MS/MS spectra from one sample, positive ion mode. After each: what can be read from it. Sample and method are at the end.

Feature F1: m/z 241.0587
#1 70.0660=15 C4H8N+
#2 81.0342=100 C5H5O+
#3 87.0447=24 C4H7O2+
#4 96.0450=34 C5H6NO+
#5 97.0291=13 C5H5O2+
#6 104.1077=14 C5H14NO+
#7 108.0449=15 C6H6NO+
#8 110.0605=11 C6H8NO+
#9 110.0719=12
#10 126.0554=50 C6H8NO2+
#11 151.1230=10
#12 152.0709=49 C8H10NO2+ (H4KNO2 lost)
#13 182.0816=11
#14 194.0818=11
#15 196.0940=13
#16 223.1066=9
#17 224.0910=25
#18 241.0580=10 C8H14KN2O4+ precursor
Identity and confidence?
C8H14KN2O4+; most likely C8H14N2O4 as [M+K]+. No structure assigned. Class: Carboxylic acids and derivatives. This ion alone may not settle the call. Retention 46 s.

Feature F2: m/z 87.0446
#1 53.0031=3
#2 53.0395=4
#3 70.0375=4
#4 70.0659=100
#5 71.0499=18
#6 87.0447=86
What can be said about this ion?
Small ions: 71.0499 C4H7O+. No formula scored well. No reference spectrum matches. Retention 48 s.

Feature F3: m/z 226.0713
#1 70.0659=22 C4H8N+
#2 84.0451=69 C4H6NO+
#3 84.0814=35
#4 87.0449=16 C4H7O2+
#5 95.0611=21
#6 96.0451=19 C5H6NO+
#7 97.0290=73 C5H5O2+
#8 110.0716=20
#9 130.0503=100 C5H8NO3+ (C5H4O2 lost)
#10 137.1077=79
#11 140.0347=34 C6H6NO3+ (C4H6O2 lost)
#12 164.0706=16 C9H10NO2+ (CH2O3 lost)
#13 166.0502=16 C8H8NO3+ (C2H4O2 lost)
#14 167.0703=20 C9H11O3+ (CHNO2 lost)
#15 180.0641=16
#16 180.1010=20
#17 209.0931=51
#18 226.0709=65 C10H12NO5+ precursor
What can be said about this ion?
C10H12NO5+; most likely C10H11NO5 as [M+H]+. No structure assigned. Class: Carboxylic acids and derivatives. Retention 49 s.

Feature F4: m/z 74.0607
#1 56.0504=76 C3H6N+ (H2O lost)
#2 57.0344=20 C3H5O+ (NH3 lost)
#3 57.0538=4
#4 58.0660=8
#5 74.0608=100 C3H8NO+ precursor
Which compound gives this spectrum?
Tentative composition C3H8NO+. Retention 51 s.
Ranked candidates for C3H7NO [M+H]+: 2-aminoprop-2-en-1-ol, C=C(N)CO 15% | N-Methylacetamide, CNC(C)=O 11% | Propanamide, CCC(N)=O 9% | 3-aminoprop-2-en-1-ol, NC=CCO 8% | Aminoacetone, CC(=O)CN 7% | none of these 50%

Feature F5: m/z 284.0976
#1 69.0342=38 C4H5O+
#2 72.0816=31
#3 84.0816=37
#4 85.0292=63 C4H5O2+
#5 87.0448=53 C4H7O2+
#6 97.0290=58 C5H5O2+
#7 105.0187=46 C3H5O4+
#8 109.0288=31 C6H5O2+
#9 110.0717=26
#10 123.0921=100
#11 127.0393=62 C6H7O3+
#12 138.0552=98
#13 139.0584=35
#14 180.0657=27
#15 195.1134=34
#16 208.0605=26
#17 250.0707=28
#18 266.1394=49
What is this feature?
The ion is C9H18NO9+. Retention 53 s.

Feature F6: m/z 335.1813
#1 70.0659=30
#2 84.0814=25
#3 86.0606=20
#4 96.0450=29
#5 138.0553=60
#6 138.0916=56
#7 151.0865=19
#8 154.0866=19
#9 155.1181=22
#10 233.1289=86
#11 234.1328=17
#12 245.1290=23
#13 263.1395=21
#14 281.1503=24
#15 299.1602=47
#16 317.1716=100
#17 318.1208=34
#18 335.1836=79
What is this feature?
Losses from the precursor: H2O to 317.1716, 2 H2O to 299.1602, 3 H2O to 281.1503, C6H12O6 to 155.1181. Small ions: 155.1181 C8H15N2O+, 154.0866 C8H12NO2+, 138.0916 C8H12NO+, 96.0450 C5H6NO+, 86.0606 C4H8NO+, 84.0814 C5H10N+, 70.0659 C4H8N+. Possible markers: 84.0814 (lysine or pipecolate immonium), 70.0659 (proline immonium). No formula scored well. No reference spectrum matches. Retention 55 s.

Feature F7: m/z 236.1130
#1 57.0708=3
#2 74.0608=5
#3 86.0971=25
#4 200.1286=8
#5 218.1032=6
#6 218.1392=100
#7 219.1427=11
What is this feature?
C9H18NO6+; most likely C9H17NO6 as [M+H]+. No structure assigned. Much of the strong signal is not assigned to this ion. Retention 55 s.

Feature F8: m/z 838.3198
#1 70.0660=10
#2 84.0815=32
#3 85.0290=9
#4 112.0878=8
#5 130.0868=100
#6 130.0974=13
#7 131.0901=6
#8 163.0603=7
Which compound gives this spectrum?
Small ions: 130.0868 C6H12NO2+, 112.0878 C5H10N3+, 85.0290 C4H5O2+, 84.0815 C5H10N+. Possible markers: 84.0815 (lysine or pipecolate immonium). No formula scored well. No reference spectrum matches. Retention 56 s.

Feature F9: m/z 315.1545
#1 70.0660=20 C4H8N+
#2 84.0451=9 C4H6NO+
#3 84.0816=18 C5H10N+
#4 87.0448=18 C4H7O2+
#5 109.0765=23 C6H9N2+
#6 127.0390=10 C6H7O3+
#7 136.0760=16 C8H10NO+
#8 137.0714=16 C7H9N2O+
#9 151.0870=11 C8H11N2O+
#10 154.0499=11 C7H8NO3+
#11 154.0864=29 C8H12NO2+
#12 154.0978=16
#13 164.0707=11 C9H10NO2+
#14 166.0870=7 C9H12NO2+
#15 199.1192=9
#16 297.1446=8
#17 298.1320=32
#18 315.1558=100 C14H23N2O6+ precursor
Which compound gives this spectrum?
The ion is C14H23N2O6+. Retention 56 s.

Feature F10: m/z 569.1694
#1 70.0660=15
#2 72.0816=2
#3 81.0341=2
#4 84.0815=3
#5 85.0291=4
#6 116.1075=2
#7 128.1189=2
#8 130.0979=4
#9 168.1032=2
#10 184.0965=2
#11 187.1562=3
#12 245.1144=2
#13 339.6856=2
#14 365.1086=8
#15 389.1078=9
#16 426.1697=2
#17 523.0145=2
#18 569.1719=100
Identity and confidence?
Losses from the precursor: C6H12O6 to 389.1078. Small ions: 130.0979 C5H12N3O+, 128.1189 C6H14N3+, 116.1075 C6H14NO+, 85.0291 C4H5O2+, 84.0815 C5H10N+, 81.0341 C5H5O+. Possible markers: 84.0815 (lysine or pipecolate immonium). No formula scored well. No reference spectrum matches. Retention 57 s.

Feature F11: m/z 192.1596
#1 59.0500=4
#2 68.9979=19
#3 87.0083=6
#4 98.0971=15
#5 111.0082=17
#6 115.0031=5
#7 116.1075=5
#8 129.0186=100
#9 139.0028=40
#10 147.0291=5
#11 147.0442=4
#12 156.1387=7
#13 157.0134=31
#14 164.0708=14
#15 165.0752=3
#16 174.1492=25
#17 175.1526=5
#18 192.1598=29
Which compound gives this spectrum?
The ion is C9H22NO3+. Much of the strong signal is not assigned to this ion. Retention 58 s.

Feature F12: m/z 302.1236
#1 70.0659=19 C4H8N+
#2 82.0658=10 C5H8N+
#3 84.0815=17 C5H10N+
#4 97.0291=15 C5H5O2+
#5 122.0605=9 C7H8NO+
#6 123.0445=100 C7H7O2+
#7 124.0477=10
#8 127.0393=19 C6H7O3+
#9 140.0709=23 C7H10NO2+
#10 141.1025=13
#11 144.0659=15 C6H10NO3+
#12 152.0708=11 C8H10NO2+
#13 162.0764=66 C6H12NO4+
#14 176.0921=24 C7H14NO4+
#15 180.0872=11 C6H14NO5+
#16 284.1140=30 C13H18NO6+ (H2O lost)
#17 285.1117=14
#18 302.1253=58 C13H20NO7+ precursor
Which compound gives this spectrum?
Tentatively O=CC(NCc1ccc(O)cc1O)C(O)C(O)C(O)CO or a related isomer (C13H19NO7, [M+H]+). Retention 59 s.
Ranked candidates for C13H19NO7 [M+H]+: O=CC(NCc1ccc(O)cc1O)C(O)C(O)C(O)CO 42% | none of these 58%

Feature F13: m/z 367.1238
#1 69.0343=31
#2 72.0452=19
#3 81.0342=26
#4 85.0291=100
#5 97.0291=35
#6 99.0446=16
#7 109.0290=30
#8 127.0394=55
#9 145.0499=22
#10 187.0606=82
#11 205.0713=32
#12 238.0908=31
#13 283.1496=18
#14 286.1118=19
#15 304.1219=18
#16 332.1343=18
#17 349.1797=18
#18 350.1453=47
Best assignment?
Losses from the precursor: C6H10O5 to 205.0713, C6H12O6 to 187.0606. Small ions: 145.0499 C6H9O4+, 127.0394 C6H7O3+, 109.0290 C6H5O2+, 99.0446 C5H7O2+, 97.0291 C5H5O2+, 85.0291 C4H5O2+, 81.0342 C5H5O+, 72.0452 C3H6NO+. No formula scored well. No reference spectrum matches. Retention 59 s.

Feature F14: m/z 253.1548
#1 72.0815=3
#2 84.0814=46 C5H10N+
#3 87.0447=4
#4 107.0497=100 C7H7O+
#5 108.0531=9
#6 109.0766=12 C6H9N2+
#7 130.0867=43 C6H12NO2+
#8 131.0900=4
#9 147.1131=58 C6H15N2O2+
#10 148.1169=5
#11 153.0661=33 C7H9N2O2+
#12 180.1021=4
#13 197.0560=42
#14 235.1089=4
#15 236.0883=5
#16 253.1543=10 C13H21N2O3+ precursor
Identity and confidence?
C13H21N2O3+; most likely C13H20N2O3 as [M+H]+. No structure assigned. Retention 59 s.

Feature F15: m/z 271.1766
#1 70.0659=98 C4H8N+
#2 81.0342=38 C5H5O+
#3 85.0291=27 C4H5O2+
#4 87.0447=36 C4H7O2+
#5 98.0607=34 C5H8NO+
#6 109.0765=76 C6H9N2+
#7 110.0606=100 C6H8NO+
#8 110.0718=35 C5H8N3+
#9 111.0445=60 C6H7O2+
#10 123.0670=55 C5H7N4+
#11 127.0395=72 C6H7O3+
#12 128.0712=41 C6H10NO2+
#13 146.0814=61 C6H12NO3+
#14 154.0865=32 C8H12NO2+
#15 187.0869=31
#16 235.1079=65
#17 253.1177=45
#18 254.1038=70
Which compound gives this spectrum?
Tentative composition C12H23N4O3+. This ion alone may not settle the call. Retention 59 s.

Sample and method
Organism or sample type: Cyrtopodium glutiniferum
MS platform: Q Exactive Plus
Preparation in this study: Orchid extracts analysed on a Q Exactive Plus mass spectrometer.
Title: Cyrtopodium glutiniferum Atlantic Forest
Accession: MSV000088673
